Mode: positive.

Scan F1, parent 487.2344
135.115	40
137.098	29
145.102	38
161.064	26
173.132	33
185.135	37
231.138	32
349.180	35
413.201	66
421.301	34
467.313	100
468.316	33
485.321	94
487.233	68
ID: Best ion formula, uncertain: C27H35O8+. Possibly formed in the source. Some main peaks are unassigned, so the spectrum may be mixed. RT = 5.1 min

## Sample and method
Sample origin: Citrus sinensis
Instrument: maXis 4G
Preparation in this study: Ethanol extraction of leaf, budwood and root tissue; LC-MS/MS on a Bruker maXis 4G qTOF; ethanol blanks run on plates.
Run details: disease rating: 4; material: Roots; genotype: rootstock Swingle; health: Sick; extract: ethanol; setting: orchard grove; strain: Valencia scion
Study: UCR citrus survivor study orchard samples 2016 2017
Keywords: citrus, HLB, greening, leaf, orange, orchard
